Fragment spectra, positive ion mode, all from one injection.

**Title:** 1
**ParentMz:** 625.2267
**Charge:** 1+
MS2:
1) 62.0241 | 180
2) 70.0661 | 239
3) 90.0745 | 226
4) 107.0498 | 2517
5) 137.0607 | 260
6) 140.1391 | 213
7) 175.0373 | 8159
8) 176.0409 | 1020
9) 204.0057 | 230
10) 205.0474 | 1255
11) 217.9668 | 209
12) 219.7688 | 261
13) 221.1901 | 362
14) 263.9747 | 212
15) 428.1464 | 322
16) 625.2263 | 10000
C31H38NaO12+; most likely C31H38O12 as [M+Na]+. No structure assigned. This scan alone may not settle the call. Elutes at 10.2 min.

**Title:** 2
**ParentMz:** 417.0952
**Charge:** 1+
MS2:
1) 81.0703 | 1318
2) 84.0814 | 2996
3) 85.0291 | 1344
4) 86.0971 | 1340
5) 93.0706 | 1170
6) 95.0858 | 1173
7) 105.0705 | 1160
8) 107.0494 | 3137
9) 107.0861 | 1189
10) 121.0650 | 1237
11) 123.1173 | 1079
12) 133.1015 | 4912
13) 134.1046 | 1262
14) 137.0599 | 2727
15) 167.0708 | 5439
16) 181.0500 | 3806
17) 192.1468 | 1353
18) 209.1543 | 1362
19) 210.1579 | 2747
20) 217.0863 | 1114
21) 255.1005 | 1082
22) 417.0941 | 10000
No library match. Formula: undetermined. Fragments with one fitting formula: 133.1015 C10H13+, 107.0494 C7H7O+, 84.0814 C5H10N+. Elutes at 10.2 min.

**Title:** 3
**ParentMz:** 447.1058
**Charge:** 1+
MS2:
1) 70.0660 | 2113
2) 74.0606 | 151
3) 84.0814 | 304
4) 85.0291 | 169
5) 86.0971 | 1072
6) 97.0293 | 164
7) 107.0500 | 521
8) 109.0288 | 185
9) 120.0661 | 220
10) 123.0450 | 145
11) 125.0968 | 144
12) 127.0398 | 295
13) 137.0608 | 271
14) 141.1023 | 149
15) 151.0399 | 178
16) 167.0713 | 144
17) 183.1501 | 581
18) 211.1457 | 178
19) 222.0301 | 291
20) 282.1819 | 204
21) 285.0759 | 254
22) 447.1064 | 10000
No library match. Formula: undetermined. Fragments with one fitting formula: 107.0500 C7H7O+, 86.0971 C5H12N+, 84.0814 C5H10N+. Elutes at 10.2 min.

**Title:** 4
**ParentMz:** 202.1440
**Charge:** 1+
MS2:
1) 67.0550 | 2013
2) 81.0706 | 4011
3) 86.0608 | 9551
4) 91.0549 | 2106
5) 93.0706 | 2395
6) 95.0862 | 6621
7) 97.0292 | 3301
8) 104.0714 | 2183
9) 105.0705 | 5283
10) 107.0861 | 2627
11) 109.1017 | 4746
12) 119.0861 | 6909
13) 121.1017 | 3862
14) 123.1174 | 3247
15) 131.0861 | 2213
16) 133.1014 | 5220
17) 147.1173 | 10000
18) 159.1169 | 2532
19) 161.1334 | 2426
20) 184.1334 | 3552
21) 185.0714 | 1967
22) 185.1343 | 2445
The ion is C10H20NO3+. Elutes at 10.2 min.

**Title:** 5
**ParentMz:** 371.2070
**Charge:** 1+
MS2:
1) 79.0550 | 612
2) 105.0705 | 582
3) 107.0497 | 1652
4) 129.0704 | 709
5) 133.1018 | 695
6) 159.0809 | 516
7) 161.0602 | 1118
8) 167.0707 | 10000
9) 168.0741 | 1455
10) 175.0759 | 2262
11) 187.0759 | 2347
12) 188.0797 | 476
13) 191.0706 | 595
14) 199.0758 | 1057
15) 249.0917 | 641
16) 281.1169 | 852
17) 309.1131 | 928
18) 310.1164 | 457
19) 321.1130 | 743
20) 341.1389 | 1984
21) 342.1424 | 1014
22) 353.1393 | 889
Best ion formula, uncertain: C19H31O7+. Elutes at 10.2 min.

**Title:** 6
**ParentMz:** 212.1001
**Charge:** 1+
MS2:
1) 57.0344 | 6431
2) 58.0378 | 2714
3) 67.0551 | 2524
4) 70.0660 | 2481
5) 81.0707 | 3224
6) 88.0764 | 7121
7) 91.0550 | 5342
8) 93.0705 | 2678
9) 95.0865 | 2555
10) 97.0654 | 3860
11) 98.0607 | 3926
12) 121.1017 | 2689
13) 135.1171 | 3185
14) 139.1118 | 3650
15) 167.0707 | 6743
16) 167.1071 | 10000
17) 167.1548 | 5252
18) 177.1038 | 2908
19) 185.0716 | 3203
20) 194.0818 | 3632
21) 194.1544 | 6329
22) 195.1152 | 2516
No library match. Formula: undetermined. Fragments with one fitting formula: 98.0607 C5H8NO+, 88.0764 C4H10NO+. Elutes at 10.2 min.

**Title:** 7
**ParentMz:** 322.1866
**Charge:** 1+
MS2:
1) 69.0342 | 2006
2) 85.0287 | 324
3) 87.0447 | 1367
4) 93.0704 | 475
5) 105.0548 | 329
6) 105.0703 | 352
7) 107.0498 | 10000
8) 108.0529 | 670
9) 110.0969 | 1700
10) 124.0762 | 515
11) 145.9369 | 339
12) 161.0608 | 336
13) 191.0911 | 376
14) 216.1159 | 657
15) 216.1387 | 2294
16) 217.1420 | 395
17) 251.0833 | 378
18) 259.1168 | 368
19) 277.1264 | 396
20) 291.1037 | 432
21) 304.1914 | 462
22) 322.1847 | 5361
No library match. Formula candidates: C14H28NO7+ 0.66. Fragments with one fitting formula: 110.0969 C7H12N+, 107.0498 C7H7O+, 69.0342 C4H5O+. Elutes at 10.2 min.

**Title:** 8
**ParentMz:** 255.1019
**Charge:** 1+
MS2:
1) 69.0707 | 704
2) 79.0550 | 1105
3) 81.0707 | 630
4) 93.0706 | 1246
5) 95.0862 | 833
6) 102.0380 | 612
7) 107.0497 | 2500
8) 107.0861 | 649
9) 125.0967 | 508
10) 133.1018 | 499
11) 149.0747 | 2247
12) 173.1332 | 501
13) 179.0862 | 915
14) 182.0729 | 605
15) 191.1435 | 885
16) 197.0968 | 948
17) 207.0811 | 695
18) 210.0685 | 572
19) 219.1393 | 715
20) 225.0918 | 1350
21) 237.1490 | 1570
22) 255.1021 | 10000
The ion is C16H15O3+. This scan alone may not settle the call. Elutes at 10.2 min.

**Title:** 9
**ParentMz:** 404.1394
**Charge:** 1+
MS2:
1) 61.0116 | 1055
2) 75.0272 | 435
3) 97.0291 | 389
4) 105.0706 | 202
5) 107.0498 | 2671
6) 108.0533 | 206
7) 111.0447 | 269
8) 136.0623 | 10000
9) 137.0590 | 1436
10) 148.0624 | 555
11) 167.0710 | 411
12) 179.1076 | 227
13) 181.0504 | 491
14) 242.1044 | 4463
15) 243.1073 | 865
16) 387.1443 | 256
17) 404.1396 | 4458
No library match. Formula candidates: C18H22N5O4S+ 0.54. Top candidate: [M+H]+ of C18H21N5O4S. Fragments with one fitting formula: 148.0624 C6H6N5+, 136.0623 C5H6N5+, 107.0498 C7H7O+. Elutes at 10.2 min.

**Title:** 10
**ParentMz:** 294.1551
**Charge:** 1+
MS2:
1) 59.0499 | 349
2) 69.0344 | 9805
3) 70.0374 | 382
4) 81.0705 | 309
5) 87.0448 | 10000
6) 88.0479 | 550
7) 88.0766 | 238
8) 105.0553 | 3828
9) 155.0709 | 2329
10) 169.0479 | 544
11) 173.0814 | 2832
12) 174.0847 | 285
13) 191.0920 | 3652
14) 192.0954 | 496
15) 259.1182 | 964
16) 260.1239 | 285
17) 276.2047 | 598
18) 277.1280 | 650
Likely 3R-[3R-(3R-Hydroxybutyryloxy)-butyryloxy)buteric acid, CC(O)CC(=O)OC(C)CC(=O)OC(C)CC(=O)O (C12H20O7, [M+NH4]+). Elutes at 10.2 min.
Structure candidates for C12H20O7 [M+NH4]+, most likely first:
3R-[3R-(3R-Hydroxybutyryloxy)-butyryloxy)buteric acid, CC(O)CC(=O)OC(C)CC(=O)OC(C)CC(=O)O (0.70)
2-[3-(4-hydroxybutanoyloxy)butanoyloxy]butanoic acid, CCC(OC(=O)CC(C)OC(=O)CCCO)C(=O)O (0.04)
none of these (0.26)

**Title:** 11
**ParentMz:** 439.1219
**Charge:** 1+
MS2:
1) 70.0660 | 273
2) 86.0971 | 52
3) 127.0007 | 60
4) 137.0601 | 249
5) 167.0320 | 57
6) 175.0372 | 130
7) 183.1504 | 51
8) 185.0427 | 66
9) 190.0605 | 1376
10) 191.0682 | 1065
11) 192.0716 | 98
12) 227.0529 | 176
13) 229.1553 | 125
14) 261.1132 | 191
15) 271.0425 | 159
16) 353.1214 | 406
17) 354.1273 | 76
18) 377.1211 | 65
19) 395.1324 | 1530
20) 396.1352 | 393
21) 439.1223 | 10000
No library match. Formula: undetermined. Losses from the precursor: CO2 to 395.1324, C3H2O3 to 353.1214. Elutes at 10.2 min.

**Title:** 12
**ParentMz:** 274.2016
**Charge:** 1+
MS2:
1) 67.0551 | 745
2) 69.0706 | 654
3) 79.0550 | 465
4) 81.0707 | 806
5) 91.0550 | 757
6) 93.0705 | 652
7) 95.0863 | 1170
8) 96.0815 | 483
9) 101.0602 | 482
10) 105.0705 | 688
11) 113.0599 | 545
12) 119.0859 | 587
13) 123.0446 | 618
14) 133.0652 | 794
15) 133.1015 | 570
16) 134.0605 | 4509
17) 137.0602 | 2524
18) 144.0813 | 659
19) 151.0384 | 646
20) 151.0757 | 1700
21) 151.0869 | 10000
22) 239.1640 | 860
Best ion formula, uncertain: C14H28NO4+. This ion alone may not settle the call. Some main peaks are unassigned, so the spectrum may be mixed. Elutes at 10.2 min.

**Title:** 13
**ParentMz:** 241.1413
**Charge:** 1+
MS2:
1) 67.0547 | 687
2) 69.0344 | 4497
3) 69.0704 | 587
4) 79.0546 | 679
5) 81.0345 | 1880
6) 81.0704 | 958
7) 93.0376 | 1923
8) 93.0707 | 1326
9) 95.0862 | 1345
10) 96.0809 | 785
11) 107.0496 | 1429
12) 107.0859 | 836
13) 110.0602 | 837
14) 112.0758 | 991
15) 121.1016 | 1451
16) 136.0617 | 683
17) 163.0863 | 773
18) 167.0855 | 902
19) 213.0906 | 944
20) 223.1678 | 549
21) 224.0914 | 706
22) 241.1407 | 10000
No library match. Formula: undetermined. Fragments with one fitting formula: 96.0809 C6H10N+, 69.0704 C5H9+. Elutes at 10.3 min.

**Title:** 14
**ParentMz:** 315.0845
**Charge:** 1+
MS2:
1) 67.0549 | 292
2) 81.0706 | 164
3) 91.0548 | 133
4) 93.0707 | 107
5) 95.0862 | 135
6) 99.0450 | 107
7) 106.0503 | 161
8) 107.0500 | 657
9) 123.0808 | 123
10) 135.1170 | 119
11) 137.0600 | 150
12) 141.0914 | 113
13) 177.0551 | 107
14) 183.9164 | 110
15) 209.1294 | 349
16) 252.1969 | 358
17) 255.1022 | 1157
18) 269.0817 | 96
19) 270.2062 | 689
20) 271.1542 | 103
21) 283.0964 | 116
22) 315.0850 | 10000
C15H16NaO6+; most likely C15H16O6 as [M+Na]+. No structure assigned. Elutes at 10.3 min.

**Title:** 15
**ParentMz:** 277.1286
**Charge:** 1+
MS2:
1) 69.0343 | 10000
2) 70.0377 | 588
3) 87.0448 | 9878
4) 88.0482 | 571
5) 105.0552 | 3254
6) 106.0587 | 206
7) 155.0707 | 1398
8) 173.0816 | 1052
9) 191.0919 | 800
Likely 3R-[3R-(3R-Hydroxybutyryloxy)-butyryloxy)buteric acid, CC(O)CC(=O)OC(C)CC(=O)OC(C)CC(=O)O (C12H20O7, [M+H]+). Elutes at 10.3 min.
Structure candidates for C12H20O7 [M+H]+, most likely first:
3R-[3R-(3R-Hydroxybutyryloxy)-butyryloxy)buteric acid, CC(O)CC(=O)OC(C)CC(=O)OC(C)CC(=O)O (0.76)
none of these (0.24)

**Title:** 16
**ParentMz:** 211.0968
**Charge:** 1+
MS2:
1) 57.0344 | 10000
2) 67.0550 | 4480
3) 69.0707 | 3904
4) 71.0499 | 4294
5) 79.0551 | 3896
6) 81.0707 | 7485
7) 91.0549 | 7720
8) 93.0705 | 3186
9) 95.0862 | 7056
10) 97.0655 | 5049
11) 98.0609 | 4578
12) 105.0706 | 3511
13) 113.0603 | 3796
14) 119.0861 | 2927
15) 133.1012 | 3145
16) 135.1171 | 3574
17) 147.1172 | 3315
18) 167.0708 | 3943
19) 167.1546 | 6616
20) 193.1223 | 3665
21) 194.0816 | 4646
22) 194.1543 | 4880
C11H15O4+; most likely C11H14O4 as [M+H]+. No structure assigned. Elutes at 10.2 min.

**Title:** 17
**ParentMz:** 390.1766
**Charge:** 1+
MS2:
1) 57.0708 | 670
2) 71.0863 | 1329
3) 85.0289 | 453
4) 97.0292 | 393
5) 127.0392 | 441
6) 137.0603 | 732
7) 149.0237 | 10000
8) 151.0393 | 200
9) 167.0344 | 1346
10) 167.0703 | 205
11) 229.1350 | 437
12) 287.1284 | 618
C17H28NO9+; most likely C17H24O9 as [M+NH4]+. No structure assigned. Elutes at 10.2 min.

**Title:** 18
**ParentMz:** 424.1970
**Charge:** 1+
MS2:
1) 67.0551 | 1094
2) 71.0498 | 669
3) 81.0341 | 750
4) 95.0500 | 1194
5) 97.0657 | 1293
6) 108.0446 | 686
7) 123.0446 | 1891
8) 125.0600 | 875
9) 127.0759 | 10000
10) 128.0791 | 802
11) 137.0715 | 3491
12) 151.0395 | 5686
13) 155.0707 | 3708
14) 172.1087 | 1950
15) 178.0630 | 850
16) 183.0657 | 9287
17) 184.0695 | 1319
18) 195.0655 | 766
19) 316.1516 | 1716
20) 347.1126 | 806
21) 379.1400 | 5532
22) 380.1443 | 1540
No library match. Formula: undetermined. Losses from the precursor: C2H7N to 379.1400. Fragments with one fitting formula: 155.0707 C8H11O3+, 151.0395 C8H7O3+, 127.0759 C7H11O2+. Elutes at 10.2 min.

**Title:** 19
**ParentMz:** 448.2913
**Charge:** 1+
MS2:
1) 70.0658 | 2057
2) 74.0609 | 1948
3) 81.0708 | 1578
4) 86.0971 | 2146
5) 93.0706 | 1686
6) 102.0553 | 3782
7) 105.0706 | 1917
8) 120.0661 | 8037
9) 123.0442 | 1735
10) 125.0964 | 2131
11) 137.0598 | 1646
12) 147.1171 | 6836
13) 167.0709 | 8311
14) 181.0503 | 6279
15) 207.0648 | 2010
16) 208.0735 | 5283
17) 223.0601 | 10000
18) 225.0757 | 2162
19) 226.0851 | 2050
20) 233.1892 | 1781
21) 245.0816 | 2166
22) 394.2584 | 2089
C22H42NO8+; most likely C22H41NO8 as [M+H]+. No structure assigned. This scan alone may not settle the call. Elutes at 10.2 min.

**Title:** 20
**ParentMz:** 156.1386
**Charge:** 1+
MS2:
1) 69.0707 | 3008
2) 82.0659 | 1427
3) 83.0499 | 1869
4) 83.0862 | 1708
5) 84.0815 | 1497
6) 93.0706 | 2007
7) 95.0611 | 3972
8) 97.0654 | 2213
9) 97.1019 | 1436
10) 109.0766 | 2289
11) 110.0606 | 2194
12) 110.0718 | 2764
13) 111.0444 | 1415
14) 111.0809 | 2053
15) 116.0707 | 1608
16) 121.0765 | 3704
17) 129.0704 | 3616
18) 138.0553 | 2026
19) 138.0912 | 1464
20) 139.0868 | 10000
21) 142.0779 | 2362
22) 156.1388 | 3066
The ion is C9H18NO+. Some main peaks are unassigned, so the spectrum may be mixed. Elutes at 10.2 min.

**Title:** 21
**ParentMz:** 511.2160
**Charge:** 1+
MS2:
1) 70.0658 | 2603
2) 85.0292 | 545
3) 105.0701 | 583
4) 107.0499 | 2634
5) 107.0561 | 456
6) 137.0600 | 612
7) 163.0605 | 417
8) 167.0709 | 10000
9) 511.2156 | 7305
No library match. Formula: undetermined. Fragments with one fitting formula: 107.0499 C7H7O+, 105.0701 C8H9+, 70.0658 C4H8N+. Elutes at 10.2 min.

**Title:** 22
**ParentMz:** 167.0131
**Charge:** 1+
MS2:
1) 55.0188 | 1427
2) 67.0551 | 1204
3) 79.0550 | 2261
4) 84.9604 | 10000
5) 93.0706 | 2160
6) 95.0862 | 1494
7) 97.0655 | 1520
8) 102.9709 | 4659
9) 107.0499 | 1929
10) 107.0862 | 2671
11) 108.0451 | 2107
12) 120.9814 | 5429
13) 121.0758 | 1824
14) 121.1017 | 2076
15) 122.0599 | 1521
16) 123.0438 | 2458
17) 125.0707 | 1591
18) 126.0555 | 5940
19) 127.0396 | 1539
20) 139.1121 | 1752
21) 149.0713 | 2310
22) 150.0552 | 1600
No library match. Formula: undetermined. Elutes at 10.2 min.

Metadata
Sample origin: Cyrtopodium glutiniferum
Acquired on: Q Exactive Plus
Preparation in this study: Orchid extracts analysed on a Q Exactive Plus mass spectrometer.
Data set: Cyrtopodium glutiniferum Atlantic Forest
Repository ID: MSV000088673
